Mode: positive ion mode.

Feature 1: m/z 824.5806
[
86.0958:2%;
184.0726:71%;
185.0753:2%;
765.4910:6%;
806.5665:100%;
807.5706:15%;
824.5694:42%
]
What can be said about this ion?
Likely the lipid PC 38:5;O (C46H82NO9P, [M+H]+). Estimated probability 0.88.
Peak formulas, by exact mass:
184.0726 C5H15NO4P+
806.5665 C46H81NO8P+ (loss of H2O)
824.5694 C46H83NO9P+ (precursor)

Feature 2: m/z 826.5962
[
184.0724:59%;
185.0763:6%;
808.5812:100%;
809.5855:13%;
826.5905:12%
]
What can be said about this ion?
Ion C46H85NO9P+, likely [M+H]+ of C46H84NO9P; structure open. Estimated probability 0.85.
Peak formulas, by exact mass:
184.0724 C5H15NO4P+
808.5812 C46H83NO8P+ (loss of H2O)
826.5905 C46H85NO9P+ (precursor)

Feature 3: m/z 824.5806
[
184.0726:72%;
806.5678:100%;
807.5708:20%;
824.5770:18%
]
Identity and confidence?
Likely the lipid PC 38:5;O (C46H82NO9P, [M+H]+). Estimated probability 0.88.
Peak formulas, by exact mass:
184.0726 C5H15NO4P+
806.5678 C46H81NO8P+ (loss of H2O)
824.5770 C46H83NO9P+ (precursor)

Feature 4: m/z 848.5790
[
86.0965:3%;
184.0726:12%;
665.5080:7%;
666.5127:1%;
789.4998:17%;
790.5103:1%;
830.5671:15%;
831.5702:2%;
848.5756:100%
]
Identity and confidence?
Mass differences fit H2O to 830.5671. Fragments with one fitting formula: 86.0965 C5H12N+.

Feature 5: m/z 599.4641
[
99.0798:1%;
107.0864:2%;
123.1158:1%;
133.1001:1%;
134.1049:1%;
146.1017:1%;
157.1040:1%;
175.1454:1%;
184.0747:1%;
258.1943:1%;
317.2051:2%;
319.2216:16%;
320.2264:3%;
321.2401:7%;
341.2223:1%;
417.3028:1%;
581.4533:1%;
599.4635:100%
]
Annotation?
Not annotated.

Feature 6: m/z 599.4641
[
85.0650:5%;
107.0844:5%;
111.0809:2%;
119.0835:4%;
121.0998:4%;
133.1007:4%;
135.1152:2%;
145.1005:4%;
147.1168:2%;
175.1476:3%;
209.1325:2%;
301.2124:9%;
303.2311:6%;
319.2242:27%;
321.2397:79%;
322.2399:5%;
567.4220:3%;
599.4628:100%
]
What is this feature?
Ion C36H64NaO5+, likely [M+Na]+ of C36H64O5; structure open. Estimated probability 0.79.
Peak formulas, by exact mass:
85.0650 C5H9O+
107.0844 C8H11+
133.1007 C10H13+
145.1005 C11H13+
301.2124 C18H30NaO2+
303.2311 C20H31O2+
319.2242 C18H32NaO3+
321.2397 C18H34NaO3+
599.4628 C36H64NaO5+ (precursor)

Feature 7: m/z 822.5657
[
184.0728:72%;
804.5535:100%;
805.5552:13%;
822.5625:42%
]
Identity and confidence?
Likely the lipid PC 38:6;O (C46H80NO9P, [M+H]+). Estimated probability 0.82.
Peak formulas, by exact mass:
184.0728 C5H15NO4P+
804.5535 C46H79NO8P+ (loss of H2O)
822.5625 C46H81NO9P+ (precursor)

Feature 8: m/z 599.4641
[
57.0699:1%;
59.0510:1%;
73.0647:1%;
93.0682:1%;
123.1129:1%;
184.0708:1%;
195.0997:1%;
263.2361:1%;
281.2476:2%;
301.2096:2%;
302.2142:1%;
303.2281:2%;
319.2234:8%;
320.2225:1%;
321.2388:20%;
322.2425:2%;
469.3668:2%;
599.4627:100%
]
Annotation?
Ion C36H64NaO5+, likely [M+Na]+ of C36H64O5; structure open. Estimated probability 0.82.
Peak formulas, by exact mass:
57.0699 C4H9+
73.0647 C4H9O+
263.2361 C18H31O+
281.2476 C18H33O2+
303.2281 C18H32NaO2+
319.2234 C18H32NaO3+
321.2388 C18H34NaO3+
599.4627 C36H64NaO5+ (precursor)

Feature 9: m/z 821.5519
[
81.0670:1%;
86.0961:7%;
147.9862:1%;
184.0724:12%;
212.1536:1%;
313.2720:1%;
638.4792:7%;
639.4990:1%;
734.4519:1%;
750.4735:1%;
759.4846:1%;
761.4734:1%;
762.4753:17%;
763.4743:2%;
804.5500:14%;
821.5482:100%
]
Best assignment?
Mass differences fit C3H9N to 762.4753. Fragments with one fitting formula: 86.0961 C5H12N+.

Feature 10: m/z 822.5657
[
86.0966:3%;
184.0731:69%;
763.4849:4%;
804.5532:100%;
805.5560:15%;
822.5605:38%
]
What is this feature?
Likely the lipid PC 38:6;O (C46H80NO9P, [M+H]+). Estimated probability 0.82.
Peak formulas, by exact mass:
184.0731 C5H15NO4P+
804.5532 C46H79NO8P+ (loss of H2O)
822.5605 C46H81NO9P+ (precursor)

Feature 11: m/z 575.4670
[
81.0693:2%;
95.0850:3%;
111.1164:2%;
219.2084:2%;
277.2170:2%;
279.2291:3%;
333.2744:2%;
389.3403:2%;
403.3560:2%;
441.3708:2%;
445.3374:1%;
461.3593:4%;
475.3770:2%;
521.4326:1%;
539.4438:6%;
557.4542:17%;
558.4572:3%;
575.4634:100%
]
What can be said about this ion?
Tentative composition C36H63O5+. This spectrum alone may not be enough to confirm it. Estimated probability 0.55.
Peak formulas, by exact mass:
81.0693 C6H9+
95.0850 C7H11+
111.1164 C8H15+
389.3403 C26H45O2+
403.3560 C27H47O2+
441.3708 C30H49O2+
475.3770 C30H51O4+
521.4326 C36H57O2+ (loss of 3 H2O)
539.4438 C36H59O3+ (loss of 2 H2O)
557.4542 C36H61O4+ (loss of H2O)
575.4634 C36H63O5+ (precursor)

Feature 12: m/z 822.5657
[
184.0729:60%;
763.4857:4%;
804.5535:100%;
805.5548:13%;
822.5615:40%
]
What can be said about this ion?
Likely the lipid PC 38:6;O (C46H80NO9P, [M+H]+). Estimated probability 0.82.
Peak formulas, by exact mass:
184.0729 C5H15NO4P+
763.4857 C43H72O9P+ (loss of C3H9N)
804.5535 C46H79NO8P+ (loss of H2O)
822.5615 C46H81NO9P+ (precursor)

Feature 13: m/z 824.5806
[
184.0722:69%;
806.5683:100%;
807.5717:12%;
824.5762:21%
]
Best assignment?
Likely the lipid PC 38:5;O (C46H82NO9P, [M+H]+). Estimated probability 0.88.
Peak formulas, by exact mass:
184.0722 C5H15NO4P+
806.5683 C46H81NO8P+ (loss of H2O)
824.5762 C46H83NO9P+ (precursor)

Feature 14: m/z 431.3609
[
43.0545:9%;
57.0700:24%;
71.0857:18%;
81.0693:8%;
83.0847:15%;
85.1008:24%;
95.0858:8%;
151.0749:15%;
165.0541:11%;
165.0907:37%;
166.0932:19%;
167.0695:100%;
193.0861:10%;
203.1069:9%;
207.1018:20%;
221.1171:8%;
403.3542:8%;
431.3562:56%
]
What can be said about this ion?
Fragments with one fitting formula: 95.0858 C7H11+, 85.1008 C6H13+, 83.0847 C6H11+, 81.0693 C6H9+, 71.0857 C5H11+, 57.0700 C4H9+, 43.0545 C3H7+.

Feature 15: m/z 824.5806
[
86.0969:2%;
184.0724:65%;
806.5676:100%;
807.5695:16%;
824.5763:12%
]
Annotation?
Likely the lipid PC 38:5;O (C46H82NO9P, [M+H]+). Estimated probability 0.88.
Peak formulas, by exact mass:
184.0724 C5H15NO4P+
806.5676 C46H81NO8P+ (loss of H2O)
824.5763 C46H83NO9P+ (precursor)

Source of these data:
Organism: Homo sapiens
Acquired on: 6545 Q-TOF LC/MS
Data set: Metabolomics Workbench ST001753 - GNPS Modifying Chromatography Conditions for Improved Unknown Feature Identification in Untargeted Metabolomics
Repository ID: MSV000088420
